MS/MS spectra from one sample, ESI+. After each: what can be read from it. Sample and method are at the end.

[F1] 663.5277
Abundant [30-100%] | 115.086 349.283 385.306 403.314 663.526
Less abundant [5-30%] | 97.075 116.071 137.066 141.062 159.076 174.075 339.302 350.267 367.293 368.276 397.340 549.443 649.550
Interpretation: By mass alone: 116.071 C5H10NO2+, 115.086 C5H11N2O+. tR 674 s.

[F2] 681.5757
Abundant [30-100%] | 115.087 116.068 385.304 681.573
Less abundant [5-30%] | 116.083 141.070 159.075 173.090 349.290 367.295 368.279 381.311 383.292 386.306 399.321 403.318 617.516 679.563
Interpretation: By mass alone: 141.070 C11H9+, 115.087 C5H11N2O+. tR 666 s.

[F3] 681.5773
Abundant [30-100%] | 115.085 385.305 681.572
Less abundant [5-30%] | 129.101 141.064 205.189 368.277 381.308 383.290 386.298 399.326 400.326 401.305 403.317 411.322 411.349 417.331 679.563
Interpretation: Best ion formula, uncertain: C40H77N2O6+. tR 660 s.

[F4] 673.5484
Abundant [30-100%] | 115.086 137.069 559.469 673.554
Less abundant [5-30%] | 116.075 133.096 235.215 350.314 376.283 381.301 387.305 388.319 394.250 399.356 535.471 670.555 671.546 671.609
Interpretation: By mass alone: 133.096 C5H13N2O2+, 115.086 C5H11N2O+. tR 678 s.

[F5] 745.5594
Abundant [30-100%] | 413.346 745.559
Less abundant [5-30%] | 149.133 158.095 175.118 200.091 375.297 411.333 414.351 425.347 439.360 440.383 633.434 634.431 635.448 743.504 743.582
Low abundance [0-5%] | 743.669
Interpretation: By mass alone: 149.133 C11H17+. tR 661 s.

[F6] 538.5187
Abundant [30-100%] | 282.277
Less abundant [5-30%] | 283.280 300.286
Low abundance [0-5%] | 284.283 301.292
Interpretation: Tentative formulas, best first: C34H68NO3+ (42% of fragment height). tR 657 s.

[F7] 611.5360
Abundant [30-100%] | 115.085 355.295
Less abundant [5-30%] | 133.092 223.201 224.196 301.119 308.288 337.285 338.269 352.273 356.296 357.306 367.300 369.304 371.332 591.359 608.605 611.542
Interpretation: Best ion formula, uncertain: C36H71N2O5+. tR 656 s.

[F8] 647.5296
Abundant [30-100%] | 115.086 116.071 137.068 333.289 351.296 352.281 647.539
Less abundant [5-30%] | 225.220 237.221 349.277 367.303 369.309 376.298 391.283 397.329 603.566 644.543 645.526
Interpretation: By mass alone: 116.071 C5H10NO2+, 115.086 C5H11N2O+. tR 676 s.

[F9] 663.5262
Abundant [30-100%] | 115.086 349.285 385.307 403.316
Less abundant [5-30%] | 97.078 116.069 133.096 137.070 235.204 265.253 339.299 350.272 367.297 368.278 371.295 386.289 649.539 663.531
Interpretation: By mass alone: 116.069 C5H10NO2+, 115.086 C5H11N2O+. tR 663 s.

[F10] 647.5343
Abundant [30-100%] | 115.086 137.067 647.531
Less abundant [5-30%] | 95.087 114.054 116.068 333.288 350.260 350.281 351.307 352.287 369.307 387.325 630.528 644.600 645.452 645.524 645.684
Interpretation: By mass alone: 115.086 C5H11N2O+. tR 682 s.

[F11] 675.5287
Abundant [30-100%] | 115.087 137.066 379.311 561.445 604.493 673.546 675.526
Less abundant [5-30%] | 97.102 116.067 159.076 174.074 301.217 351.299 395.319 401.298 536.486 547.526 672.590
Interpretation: By mass alone: 115.087 C5H11N2O+, 97.102 C7H13+. tR 662 s.

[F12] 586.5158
Abundant [30-100%] | 586.516 [precursor]
Less abundant [5-30%] | 282.279 [C18H36NO+] 300.292 [C18H38NO2+]
Low abundance [0-5%] | 176.135 224.932 283.277 284.291 289.753 301.290 [C22H37+] 308.306 330.260 331.288 373.315 387.318 450.264 568.489 583.296 584.644
Interpretation: A weak lead: Cer 38:4;O3, C38H69NO4, [M+H-H2O]+. (p = 0.57). tR 658 s.

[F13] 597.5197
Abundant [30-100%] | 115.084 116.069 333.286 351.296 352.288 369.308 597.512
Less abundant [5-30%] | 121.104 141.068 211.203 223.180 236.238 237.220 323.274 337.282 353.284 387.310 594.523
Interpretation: By mass alone: 116.069 C5H10NO2+. tR 671 s.

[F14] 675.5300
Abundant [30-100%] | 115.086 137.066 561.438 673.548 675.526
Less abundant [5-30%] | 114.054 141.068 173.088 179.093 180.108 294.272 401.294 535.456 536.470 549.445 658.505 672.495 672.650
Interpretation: Neutral losses: NH3 to 658.505. By mass alone: 115.086 C5H11N2O+. tR 660 s.

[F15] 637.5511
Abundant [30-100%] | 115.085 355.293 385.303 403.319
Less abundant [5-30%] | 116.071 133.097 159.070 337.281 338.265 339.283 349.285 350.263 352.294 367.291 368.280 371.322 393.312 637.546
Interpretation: Best ion formula, uncertain: C38H73N2O5+. tR 681 s.

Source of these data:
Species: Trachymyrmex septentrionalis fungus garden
Instrument: maXis
Run details: latitude and longitude as deposited: 34.92 N, 79.35 W; extract: dichloromethane-methanol 2:1; method: reverse phase C18, ESI positive, maXis Q-TOF; material: fungus garden
Project: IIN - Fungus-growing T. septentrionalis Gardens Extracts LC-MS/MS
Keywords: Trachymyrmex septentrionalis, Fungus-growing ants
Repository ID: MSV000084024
